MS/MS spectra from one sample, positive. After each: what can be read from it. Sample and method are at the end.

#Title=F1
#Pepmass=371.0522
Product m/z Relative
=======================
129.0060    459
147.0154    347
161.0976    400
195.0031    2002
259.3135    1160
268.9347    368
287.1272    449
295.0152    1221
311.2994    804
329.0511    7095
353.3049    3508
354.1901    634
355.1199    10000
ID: Likely metal adduct ion. This scan alone may not settle the call. Confidence 0.76. RT 2529 s.

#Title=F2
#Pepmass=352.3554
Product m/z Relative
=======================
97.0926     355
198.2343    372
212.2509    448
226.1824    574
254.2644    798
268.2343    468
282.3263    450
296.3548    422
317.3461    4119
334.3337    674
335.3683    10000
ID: Ion formula C23H46NO+; adduct and structure open. This scan alone may not settle the call. Much of the strong signal is not assigned to this ion. RT 2530 s.

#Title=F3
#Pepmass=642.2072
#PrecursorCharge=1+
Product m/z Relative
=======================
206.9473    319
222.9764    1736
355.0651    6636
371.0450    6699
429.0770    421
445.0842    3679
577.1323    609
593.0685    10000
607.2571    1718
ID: Likely siloxane background ion. This scan alone may not settle the call. Confidence 0.93. RT 2535 s.

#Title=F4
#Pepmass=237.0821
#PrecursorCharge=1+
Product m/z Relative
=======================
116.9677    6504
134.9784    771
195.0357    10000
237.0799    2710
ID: Probably not a sample metabolite as such: calcium adduct ion, CaC8H21O3S+. Confidence 0.93. RT 2537 s.

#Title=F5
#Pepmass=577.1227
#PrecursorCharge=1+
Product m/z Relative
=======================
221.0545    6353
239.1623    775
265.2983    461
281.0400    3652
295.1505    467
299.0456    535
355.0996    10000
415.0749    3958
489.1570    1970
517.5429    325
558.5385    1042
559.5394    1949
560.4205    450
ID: Likely siloxane background ion. This scan alone may not settle the call. Confidence 0.93. RT 2546 s.

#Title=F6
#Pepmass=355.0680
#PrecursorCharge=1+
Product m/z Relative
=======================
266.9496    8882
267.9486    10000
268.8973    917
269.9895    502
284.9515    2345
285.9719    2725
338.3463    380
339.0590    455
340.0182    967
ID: Likely siloxane background ion. This scan alone may not settle the call. Confidence 0.93. RT 2547 s.

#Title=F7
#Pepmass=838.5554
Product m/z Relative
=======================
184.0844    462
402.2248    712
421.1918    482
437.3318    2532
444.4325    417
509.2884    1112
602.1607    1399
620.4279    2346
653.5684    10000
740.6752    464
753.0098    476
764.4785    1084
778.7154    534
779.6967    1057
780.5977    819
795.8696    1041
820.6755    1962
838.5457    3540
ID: A weak lead: PS 40:5, C46H80NO10P, [M+H]+. This scan alone may not settle the call. Confidence 0.69. RT 2558 s.
Peaks:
402.2248 C16H37NO8P+
421.1918 C26H30O3P+
509.2884 C24H46O9P+
620.4279 C32H63NO8P+
653.5684 C40H77O6+

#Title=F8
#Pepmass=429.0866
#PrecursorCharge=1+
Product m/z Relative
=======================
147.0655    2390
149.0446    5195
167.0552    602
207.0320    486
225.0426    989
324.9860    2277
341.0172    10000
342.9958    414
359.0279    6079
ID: Likely siloxane background ion. Confidence 0.95. RT 2561 s.

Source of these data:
Sample origin: Homo sapiens
Mass spectrometer: LTQ Orbitrap Velos
Preparation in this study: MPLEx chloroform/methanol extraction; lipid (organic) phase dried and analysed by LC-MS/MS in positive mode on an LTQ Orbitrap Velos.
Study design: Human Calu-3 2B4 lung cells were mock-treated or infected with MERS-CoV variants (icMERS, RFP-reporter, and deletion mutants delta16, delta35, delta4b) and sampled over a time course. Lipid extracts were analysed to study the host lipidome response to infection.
Sample metadata: time: 24 hours; material: Calu-3 2B4 cells; method: lipidomics, positive mode; treatment: mock infection
Data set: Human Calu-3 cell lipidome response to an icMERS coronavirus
